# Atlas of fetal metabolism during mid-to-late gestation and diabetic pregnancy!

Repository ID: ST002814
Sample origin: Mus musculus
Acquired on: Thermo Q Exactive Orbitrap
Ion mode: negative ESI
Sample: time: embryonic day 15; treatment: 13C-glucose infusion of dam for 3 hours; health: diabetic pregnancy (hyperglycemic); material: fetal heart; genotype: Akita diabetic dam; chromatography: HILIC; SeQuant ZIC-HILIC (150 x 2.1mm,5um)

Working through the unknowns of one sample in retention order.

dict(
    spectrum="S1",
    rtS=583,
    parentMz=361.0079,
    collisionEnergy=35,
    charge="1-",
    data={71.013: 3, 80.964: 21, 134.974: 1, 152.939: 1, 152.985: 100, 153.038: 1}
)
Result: Reads as inorganic or metal-containing ion.

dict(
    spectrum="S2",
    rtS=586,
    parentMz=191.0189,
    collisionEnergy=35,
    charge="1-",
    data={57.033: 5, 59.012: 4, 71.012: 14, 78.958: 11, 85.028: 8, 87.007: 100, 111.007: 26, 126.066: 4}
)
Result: Tentatively Citric acid, O=C(O)CC(O)(CC(=O)O)C(=O)O (C6H8O7, [M-H]-).

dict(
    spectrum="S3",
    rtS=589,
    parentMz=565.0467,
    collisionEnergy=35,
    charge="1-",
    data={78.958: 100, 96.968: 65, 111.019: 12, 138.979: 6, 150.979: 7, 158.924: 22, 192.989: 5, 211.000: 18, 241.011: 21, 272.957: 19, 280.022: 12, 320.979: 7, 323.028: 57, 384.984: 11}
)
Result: Composition C15H23N2O17P2-; not identified further.

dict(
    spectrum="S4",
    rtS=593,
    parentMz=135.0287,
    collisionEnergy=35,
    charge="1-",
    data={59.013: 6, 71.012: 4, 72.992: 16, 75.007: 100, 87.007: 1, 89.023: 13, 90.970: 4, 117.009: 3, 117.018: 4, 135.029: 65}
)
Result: Precursor loses CH2O2 to 89.023, C2H4O2 to 75.007. No confident formula. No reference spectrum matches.

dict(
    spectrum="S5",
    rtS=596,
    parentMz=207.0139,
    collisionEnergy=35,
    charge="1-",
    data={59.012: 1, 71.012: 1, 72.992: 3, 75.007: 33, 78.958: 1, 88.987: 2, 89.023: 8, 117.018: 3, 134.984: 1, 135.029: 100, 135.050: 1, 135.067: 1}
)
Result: Tentative composition C6H7O8-. A better scan would help confirm this.

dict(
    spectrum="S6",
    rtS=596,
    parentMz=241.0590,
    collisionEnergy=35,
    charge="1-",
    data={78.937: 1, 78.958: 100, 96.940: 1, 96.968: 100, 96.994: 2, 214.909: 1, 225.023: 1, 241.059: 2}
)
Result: Likely formula C6H15N2O6P ([M-H]-, ion C6H14N2O6P-).

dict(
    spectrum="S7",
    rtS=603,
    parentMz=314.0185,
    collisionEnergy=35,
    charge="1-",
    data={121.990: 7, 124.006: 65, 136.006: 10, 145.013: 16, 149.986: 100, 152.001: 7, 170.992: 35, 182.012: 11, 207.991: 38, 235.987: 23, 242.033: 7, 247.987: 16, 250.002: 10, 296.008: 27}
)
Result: Tentative composition C8H12NO10S-. This ion alone may not settle the call.

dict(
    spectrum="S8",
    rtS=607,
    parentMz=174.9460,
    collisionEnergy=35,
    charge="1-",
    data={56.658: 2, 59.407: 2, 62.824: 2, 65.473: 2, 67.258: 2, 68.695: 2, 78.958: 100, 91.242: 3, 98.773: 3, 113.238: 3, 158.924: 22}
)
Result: Reads as inorganic or metal-containing ion. A better scan would help confirm this.

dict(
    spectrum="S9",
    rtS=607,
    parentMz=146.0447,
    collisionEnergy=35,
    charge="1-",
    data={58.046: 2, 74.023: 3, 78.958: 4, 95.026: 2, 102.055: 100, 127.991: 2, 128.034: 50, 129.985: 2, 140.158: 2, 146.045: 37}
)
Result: Precursor loses H2O to 128.034, CO2 to 102.055. No confident formula. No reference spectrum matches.

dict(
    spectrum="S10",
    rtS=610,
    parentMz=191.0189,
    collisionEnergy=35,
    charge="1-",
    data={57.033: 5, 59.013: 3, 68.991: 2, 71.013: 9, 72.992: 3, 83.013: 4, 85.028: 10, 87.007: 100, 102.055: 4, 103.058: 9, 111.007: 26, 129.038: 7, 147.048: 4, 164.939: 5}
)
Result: Likely formula C6H8O7 ([M-H]-, ion C6H7O7-).

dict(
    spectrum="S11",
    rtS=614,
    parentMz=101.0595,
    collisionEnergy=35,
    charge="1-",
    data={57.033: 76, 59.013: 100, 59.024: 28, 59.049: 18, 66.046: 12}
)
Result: Precursor loses C3H6 to 59.013. No confident formula. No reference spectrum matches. The spectrum may be mixed.

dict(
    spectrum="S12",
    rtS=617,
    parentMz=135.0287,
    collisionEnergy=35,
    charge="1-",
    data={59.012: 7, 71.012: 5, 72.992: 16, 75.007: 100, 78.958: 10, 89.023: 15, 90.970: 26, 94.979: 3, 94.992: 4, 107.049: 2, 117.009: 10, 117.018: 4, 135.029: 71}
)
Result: Precursor loses CH2O2 to 89.023, C2H4O2 to 75.007. No confident formula. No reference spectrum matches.

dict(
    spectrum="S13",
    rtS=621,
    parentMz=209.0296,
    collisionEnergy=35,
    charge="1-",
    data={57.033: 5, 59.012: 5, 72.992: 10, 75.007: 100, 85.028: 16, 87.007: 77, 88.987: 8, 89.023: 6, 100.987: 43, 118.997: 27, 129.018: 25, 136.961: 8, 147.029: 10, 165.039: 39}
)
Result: Likely formula C6H10O8 ([M-H]-, ion C6H9O8-).

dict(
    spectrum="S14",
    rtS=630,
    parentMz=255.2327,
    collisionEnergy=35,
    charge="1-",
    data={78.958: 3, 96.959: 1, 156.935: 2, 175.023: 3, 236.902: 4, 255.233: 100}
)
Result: Composition C16H31O2-; not identified further.

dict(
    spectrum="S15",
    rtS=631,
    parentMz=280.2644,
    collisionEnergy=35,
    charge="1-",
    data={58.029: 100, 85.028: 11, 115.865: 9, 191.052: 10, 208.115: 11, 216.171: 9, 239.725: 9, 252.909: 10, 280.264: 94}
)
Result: Likely formula C18H35NO ([M-H]-, ion C18H34NO-).

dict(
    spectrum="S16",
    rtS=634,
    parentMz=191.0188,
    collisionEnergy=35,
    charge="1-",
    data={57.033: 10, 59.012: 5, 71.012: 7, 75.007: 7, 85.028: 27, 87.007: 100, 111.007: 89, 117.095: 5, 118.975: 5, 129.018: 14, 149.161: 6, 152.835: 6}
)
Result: Composition C6H7O7-; not identified further. A better scan would help confirm this.

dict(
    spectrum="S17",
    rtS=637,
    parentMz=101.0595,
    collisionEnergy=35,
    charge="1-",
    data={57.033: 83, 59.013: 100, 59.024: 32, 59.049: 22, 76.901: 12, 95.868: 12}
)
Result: Precursor loses C3H6 to 59.013. No confident formula. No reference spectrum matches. The spectrum may be mixed.

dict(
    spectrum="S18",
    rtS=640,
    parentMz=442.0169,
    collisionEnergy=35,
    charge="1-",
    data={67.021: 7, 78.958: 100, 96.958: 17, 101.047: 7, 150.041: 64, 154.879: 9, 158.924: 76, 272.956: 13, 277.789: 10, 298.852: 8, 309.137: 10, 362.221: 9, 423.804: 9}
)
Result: [M-H]- of C10H15N5O11P2, probably Guanosine diphosphate, Nc1nc(=O)c2ncn(C3OC(COP(=O)(O)OP(=O)(O)O)C(O)C3O)c2[nH]1.

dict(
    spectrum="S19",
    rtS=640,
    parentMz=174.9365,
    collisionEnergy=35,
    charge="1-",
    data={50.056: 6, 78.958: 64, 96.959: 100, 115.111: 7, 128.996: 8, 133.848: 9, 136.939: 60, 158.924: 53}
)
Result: Reads as inorganic or metal-containing ion.

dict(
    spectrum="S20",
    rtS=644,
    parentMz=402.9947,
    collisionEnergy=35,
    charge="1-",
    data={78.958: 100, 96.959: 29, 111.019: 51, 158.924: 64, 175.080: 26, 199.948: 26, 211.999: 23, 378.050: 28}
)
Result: Composition C9H13N2O12P2-; not identified further.

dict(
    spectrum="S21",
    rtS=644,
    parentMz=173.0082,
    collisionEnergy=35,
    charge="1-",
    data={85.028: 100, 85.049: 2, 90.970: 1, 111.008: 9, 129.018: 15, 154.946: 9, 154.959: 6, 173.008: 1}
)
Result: Tentative composition C6H5O6-. A better scan would help confirm this.

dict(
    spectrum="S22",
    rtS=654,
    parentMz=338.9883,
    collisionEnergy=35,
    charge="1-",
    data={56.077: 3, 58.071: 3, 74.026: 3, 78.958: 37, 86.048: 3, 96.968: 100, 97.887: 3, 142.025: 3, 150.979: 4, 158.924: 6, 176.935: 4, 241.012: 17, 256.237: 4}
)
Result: Composition C6H13O12P2-; not identified further. A better scan would help confirm this.

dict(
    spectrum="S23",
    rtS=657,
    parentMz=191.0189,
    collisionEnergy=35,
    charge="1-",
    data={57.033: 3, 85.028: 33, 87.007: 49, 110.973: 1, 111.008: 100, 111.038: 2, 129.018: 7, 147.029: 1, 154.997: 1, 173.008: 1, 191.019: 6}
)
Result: Tentative composition C6H7O7-. This ion alone may not settle the call.

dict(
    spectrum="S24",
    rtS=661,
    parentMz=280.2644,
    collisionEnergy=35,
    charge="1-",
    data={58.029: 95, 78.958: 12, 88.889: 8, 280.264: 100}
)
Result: Tentative composition C18H34NO-.

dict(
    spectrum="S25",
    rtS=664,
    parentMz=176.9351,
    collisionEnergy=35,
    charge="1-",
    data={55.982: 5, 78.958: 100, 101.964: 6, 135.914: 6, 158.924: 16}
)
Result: Reads as inorganic or metal-containing ion. The spectrum may be mixed.

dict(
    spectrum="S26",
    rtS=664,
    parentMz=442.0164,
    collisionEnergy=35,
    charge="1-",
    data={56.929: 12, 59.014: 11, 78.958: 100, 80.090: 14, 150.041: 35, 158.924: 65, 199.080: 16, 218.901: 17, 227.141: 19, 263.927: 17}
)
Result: [M-H]- of C10H15N5O11P2, probably Guanosine diphosphate, Nc1nc(=O)c2ncn(C3OC(COP(=O)(O)OP(=O)(O)O)C(O)C3O)c2[nH]1.

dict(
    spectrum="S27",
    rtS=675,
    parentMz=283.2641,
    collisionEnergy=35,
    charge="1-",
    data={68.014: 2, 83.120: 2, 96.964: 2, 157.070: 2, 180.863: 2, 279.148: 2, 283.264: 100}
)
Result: Tentative composition C18H35O2-.

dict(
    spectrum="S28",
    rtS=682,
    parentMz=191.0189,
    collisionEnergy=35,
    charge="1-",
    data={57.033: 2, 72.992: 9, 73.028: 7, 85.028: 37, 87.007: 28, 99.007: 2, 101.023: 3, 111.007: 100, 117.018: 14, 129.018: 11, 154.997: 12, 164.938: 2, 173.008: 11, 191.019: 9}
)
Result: Tentative composition C6H7O7-. The call may need more than this one scan.

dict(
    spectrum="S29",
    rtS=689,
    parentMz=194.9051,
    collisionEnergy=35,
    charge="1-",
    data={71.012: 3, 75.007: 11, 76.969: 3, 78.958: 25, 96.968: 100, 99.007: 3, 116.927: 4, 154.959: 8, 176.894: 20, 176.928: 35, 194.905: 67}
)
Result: Reads as inorganic or metal-containing ion.
